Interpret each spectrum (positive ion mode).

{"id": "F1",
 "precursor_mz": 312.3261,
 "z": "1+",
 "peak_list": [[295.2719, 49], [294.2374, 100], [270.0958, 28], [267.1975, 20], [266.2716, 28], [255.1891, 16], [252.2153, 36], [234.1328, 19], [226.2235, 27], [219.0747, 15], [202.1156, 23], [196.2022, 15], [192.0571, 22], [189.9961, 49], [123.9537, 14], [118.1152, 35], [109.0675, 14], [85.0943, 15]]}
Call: Best ion formula, uncertain: C20H42NO+. Much of the strong signal is not assigned to this ion. Retention time: 41.8 min.

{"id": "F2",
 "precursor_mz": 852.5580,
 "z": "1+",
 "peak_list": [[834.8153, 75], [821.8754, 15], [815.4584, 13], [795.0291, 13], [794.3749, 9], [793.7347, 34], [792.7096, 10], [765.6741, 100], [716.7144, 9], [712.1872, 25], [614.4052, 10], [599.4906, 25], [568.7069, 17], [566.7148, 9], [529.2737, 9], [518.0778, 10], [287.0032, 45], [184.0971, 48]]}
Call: Best ion formula, uncertain: C43H83NO13P+. This ion alone may not settle the call. Much of the strong signal is not assigned to this ion. Retention time: 41.8 min.

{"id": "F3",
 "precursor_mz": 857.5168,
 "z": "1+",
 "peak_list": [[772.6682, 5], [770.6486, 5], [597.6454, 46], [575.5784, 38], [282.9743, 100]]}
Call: Composition C43H79NaO13P+; not identified further. This scan alone may not settle the call. Retention time: 41.9 min.

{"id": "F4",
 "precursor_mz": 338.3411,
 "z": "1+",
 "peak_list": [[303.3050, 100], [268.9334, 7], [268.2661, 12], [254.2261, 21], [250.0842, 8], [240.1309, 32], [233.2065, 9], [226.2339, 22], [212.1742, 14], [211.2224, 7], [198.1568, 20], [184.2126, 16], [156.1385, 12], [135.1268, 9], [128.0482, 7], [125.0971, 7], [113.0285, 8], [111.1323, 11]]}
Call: Best ion formula, uncertain: C22H44NO+. Much of the strong signal is not assigned to this ion. Retention time: 41.9 min.

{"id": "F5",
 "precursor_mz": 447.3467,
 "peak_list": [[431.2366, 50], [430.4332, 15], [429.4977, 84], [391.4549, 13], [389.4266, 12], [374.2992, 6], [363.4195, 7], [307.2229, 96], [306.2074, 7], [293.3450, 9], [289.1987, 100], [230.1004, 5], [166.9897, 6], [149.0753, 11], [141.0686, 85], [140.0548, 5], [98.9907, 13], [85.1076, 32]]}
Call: Best ion formula, uncertain: C28H47O4+. Much of the strong signal is not assigned to this ion. Retention time: 42.0 min.

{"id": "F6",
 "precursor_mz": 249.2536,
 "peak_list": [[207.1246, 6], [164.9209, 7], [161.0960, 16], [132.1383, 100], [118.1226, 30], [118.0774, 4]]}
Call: Small ions: 132.1383 C7H18NO+, 118.1226 C6H16NO+. No confident formula. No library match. Retention time: 42.1 min.

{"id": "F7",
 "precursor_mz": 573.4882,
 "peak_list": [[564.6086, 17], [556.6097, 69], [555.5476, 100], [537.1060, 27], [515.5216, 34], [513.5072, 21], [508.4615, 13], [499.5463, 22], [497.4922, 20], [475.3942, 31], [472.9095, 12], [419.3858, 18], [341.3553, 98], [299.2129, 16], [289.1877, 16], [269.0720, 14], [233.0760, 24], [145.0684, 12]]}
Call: Best ion formula, uncertain: C37H65O4+. This scan alone may not settle the call. Much of the strong signal is not assigned to this ion. Retention time: 42.1 min.

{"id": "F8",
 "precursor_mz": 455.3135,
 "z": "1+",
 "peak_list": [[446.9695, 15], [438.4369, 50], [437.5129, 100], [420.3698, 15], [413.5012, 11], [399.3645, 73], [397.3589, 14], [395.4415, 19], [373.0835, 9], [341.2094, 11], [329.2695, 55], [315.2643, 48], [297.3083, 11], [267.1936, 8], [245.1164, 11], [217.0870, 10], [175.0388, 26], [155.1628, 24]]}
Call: Best ion formula, uncertain: C27H44NaO4+. This scan alone may not settle the call. Retention time: 42.2 min.

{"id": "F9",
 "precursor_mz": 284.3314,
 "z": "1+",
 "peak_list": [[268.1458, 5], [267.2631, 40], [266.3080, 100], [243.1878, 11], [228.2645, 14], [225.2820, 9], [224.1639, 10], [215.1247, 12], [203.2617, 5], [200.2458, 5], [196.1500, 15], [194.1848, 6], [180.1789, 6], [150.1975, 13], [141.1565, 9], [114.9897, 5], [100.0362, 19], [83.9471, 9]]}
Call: Best ion formula, uncertain: C19H42N+. Much of the strong signal is not assigned to this ion. Retention time: 42.2 min.

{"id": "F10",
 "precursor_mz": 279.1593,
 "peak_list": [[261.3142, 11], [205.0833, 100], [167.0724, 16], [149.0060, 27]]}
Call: Composition C16H23O4+; not identified further. This scan alone may not settle the call. Much of the strong signal is not assigned to this ion. Retention time: 42.3 min.

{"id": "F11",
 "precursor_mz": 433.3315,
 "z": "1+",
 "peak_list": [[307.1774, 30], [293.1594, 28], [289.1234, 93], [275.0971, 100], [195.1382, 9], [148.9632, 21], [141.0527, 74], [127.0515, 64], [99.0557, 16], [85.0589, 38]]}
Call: Best ion formula, uncertain: C27H45O4+. This scan alone may not settle the call. Much of the strong signal is not assigned to this ion. Retention time: 42.3 min.

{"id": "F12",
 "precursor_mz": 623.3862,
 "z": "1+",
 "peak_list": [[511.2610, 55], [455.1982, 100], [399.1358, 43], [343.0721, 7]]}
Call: Formula candidates: C38H56O5P+, score 0.30. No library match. Retention time: 42.4 min.

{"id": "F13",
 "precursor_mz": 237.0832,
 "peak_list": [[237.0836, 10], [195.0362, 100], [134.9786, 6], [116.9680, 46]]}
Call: Reads as calcium adduct ion (CaC8H21O3S+). Retention time: 42.5 min.

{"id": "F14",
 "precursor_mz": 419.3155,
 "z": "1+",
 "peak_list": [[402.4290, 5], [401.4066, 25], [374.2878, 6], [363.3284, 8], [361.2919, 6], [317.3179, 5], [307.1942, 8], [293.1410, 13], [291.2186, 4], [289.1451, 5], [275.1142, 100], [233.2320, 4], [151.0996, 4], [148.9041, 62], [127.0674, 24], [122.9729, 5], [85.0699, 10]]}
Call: Composition C26H43O4+; not identified further. This scan alone may not settle the call. Much of the strong signal is not assigned to this ion. Retention time: 42.6 min.

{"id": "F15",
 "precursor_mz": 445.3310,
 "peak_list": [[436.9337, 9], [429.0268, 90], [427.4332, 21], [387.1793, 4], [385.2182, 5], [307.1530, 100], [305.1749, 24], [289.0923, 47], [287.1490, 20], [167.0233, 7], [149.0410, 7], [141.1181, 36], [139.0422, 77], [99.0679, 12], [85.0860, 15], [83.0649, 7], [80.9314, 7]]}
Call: Best ion formula, uncertain: C28H45O4+. This scan alone may not settle the call. Much of the strong signal is not assigned to this ion. Retention time: 42.7 min.

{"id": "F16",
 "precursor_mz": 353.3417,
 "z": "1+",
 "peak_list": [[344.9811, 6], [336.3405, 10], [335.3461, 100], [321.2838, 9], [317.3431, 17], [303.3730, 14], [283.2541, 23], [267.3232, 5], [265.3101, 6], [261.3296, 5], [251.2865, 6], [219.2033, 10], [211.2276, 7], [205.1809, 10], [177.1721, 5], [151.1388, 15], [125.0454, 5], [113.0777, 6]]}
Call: Composition C23H45O2+; not identified further. This scan alone may not settle the call. Much of the strong signal is not assigned to this ion. Retention time: 42.8 min.

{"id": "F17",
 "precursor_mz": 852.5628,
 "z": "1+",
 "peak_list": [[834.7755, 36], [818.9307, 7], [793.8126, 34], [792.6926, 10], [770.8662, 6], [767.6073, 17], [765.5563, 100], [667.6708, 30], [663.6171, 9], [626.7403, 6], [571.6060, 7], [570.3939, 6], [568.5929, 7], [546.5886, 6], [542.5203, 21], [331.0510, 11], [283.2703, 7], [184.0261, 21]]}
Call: Best ion formula, uncertain: C43H83NO13P+. This ion alone may not settle the call. Retention time: 42.9 min.

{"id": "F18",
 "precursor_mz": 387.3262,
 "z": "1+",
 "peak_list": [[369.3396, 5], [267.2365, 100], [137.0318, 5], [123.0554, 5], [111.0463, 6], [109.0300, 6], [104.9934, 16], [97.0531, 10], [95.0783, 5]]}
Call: Composition C26H43O2+; not identified further. This scan alone may not settle the call. Much of the strong signal is not assigned to this ion. Retention time: 43.1 min.

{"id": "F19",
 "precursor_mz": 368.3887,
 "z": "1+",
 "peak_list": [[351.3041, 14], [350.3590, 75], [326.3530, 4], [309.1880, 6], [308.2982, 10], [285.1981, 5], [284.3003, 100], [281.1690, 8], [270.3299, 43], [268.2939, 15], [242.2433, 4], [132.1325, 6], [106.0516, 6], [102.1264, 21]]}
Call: Best ion formula, uncertain: C24H50NO+. This scan alone may not settle the call. Much of the strong signal is not assigned to this ion. Retention time: 43.3 min.

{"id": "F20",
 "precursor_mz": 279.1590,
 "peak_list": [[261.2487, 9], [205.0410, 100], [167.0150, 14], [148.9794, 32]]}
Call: Composition C16H23O4+; not identified further. This scan alone may not settle the call. Much of the strong signal is not assigned to this ion. Retention time: 43.3 min.

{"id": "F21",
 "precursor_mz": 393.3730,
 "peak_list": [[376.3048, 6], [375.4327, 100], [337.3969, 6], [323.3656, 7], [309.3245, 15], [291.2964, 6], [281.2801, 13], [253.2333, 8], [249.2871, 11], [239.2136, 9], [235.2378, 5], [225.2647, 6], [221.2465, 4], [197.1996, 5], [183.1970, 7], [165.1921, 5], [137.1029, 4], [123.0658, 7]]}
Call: Best ion formula, uncertain: C26H49O2+. This scan alone may not settle the call. Much of the strong signal is not assigned to this ion. Retention time: 43.5 min.

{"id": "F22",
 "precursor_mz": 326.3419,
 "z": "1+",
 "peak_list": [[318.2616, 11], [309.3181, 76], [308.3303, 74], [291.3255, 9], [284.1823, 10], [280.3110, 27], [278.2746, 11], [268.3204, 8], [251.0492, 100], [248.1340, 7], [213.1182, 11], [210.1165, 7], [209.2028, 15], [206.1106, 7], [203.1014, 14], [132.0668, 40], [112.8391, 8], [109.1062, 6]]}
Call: Best ion formula, uncertain: C21H44NO+. Much of the strong signal is not assigned to this ion. Retention time: 43.5 min.

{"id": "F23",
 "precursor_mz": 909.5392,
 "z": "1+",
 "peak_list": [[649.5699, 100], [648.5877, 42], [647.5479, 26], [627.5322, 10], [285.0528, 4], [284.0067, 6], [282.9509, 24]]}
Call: A weak lead: PI 38:5, C47H81O13P, [M+Na]+. What was isolated is the M+2 isotope of that ion. Retention time: 43.6 min.

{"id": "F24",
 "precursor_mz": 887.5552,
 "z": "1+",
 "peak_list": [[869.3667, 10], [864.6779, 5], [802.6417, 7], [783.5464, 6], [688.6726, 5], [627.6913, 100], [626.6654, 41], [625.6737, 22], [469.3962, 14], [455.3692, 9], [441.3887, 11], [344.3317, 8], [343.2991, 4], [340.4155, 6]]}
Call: Best ion formula, uncertain: C47H82O13P+. What was isolated is the M+2 isotope of that ion. Retention time: 43.7 min.

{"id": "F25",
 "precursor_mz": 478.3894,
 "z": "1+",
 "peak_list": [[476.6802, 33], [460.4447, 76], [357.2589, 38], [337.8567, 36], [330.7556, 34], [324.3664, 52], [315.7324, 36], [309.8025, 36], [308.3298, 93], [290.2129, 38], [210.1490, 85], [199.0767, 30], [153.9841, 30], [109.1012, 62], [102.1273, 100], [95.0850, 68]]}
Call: Best ion formula, uncertain: C29H52NO4+. Retention time: 43.7 min.

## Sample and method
Sample origin: Homo sapiens
Instrument: LTQ Orbitrap Velos
Preparation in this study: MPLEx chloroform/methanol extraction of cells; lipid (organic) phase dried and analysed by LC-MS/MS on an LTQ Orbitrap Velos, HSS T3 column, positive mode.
This injection: time: 0 h; material: primary lung fibroblasts; treatment: icMERS-CoV infection; method: lipidomics LC-MS/MS, positive mode, HSS T3, LTQ Orbitrap Velos
Dataset: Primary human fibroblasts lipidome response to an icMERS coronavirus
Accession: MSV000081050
